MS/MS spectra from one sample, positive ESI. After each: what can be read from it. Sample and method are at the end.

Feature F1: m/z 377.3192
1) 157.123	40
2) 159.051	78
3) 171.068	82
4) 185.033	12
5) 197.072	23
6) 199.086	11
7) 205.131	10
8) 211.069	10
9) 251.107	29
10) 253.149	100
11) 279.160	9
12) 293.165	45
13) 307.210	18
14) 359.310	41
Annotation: Best ion formula, uncertain: C28H41+. A better scan would help confirm this. Some main peaks are unassigned, so the spectrum may be mixed. Elutes at 12.0 min.

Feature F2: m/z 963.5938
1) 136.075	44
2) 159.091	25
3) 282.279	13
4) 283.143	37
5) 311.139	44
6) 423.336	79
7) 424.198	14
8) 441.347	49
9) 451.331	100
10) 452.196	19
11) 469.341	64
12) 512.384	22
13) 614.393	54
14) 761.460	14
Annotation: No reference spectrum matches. No formula scored well. By mass alone: 159.091 C10H11N2+, 136.075 C8H10NO+. Commonly read as 159.091 (tryptophan immonium), 136.075 (tyrosine immonium), though other structures fit. Elutes at 12.1 min.

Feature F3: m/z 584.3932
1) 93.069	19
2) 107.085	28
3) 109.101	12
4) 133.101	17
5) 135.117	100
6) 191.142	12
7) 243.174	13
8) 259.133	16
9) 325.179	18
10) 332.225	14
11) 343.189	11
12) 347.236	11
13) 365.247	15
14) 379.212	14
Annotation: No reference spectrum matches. Formula candidates: C35H54NO6+, score 0.74. Assuming C35H54NO6+: main product ions: 379.212 C21H31O6+, 365.247 C25H33O2+, 347.236 C25H31O+, 343.189 C21H27O4+, 325.179 C21H25O3+, 259.133 C16H19O3+, 243.174 C17H23O+, 191.142 C13H19O+, 135.117 C10H15+, 133.101 C10H13+, 109.101 C8H13+, 107.085 C8H11+, 93.069 C7H9+. Elutes at 11.9 min.

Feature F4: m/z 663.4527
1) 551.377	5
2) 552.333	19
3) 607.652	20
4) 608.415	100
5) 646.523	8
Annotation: The ion is C42H64O4P+. A better scan would help confirm this. Elutes at 12.1 min.

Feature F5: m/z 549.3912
1) 135.117	6 <C10H15+>
2) 219.101	4 <C13H15O3+>
3) 235.096	10 <C13H15O4+>
4) 285.148	9 <C18H21O3+>
5) 289.143	4 <C17H21O4+>
6) 291.159	31 <C17H23O4+>
7) 341.211	25 <C22H29O3+>
8) 357.205	100 <C22H29O4+>
9) 407.258	5 <C27H35O3+>
10) 411.253	5 <C26H35O4+>
11) 413.268	11 <C26H37O4+>
12) 425.268	20 <C27H37O4+>
13) 481.331	18 <C31H45O4+ loss of C5H8>
14) 549.399	4
Annotation: Best ion formula, uncertain: C36H53O4+. Elutes at 12.0 min.

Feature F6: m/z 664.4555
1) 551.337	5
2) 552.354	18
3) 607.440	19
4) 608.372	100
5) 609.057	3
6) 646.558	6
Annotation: Best ion formula, uncertain: C42H64O4P+. What was isolated is the M+1 isotope of that ion. Elutes at 11.9 min.

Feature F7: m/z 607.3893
1) 383.140	17 <C22H24O4P+>
2) 439.202	100 <C26H32O4P+>
3) 495.265	80 <C30H40O4P+>
4) 551.328	24 <C34H48O4P+ loss of C4H8>
Annotation: C38H56O4P+; most likely C38H55O4P as [M+H]+. No structure assigned. Class: Organic phosphoric acids and derivatives. Elutes at 12.0 min.
Chance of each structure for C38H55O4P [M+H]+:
- CC(C)(C)c1ccc(OP(=O)(Oc2ccc(C(C)(C)C)cc2C(C)(C)C)Oc2ccc(C(C)(C)C)cc2C(C)(C)C)cc1 (in silico), p=0.16
- (2-tert-butylphenyl) bis(2,4-ditert-butylphenyl) phosphate, CC(C)(C)c1ccc(OP(=O)(Oc2ccccc2C(C)(C)C)Oc2ccc(C(C)(C)C)cc2C(C)(C)C)c(C(C)(C)C)c1, p=0.04
- something else, p=0.80

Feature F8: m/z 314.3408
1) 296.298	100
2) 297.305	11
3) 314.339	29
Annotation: Best ion formula, uncertain: C20H44NO+. A better scan would help confirm this. Some main peaks are unassigned, so the spectrum may be mixed. Elutes at 12.2 min.

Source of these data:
Source given for the study: soil microbial community
MS platform: LTQ Orbitrap Velos Pro
Preparation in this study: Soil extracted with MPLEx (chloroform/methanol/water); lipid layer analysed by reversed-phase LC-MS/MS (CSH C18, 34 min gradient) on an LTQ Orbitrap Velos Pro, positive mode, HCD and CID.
This injection: method: LC-MS/MS positive mode, reversed-phase lipidomics; time: 0 min after wet-up; treatment: dry soil, no rewetting; material: arid grassland soil
Data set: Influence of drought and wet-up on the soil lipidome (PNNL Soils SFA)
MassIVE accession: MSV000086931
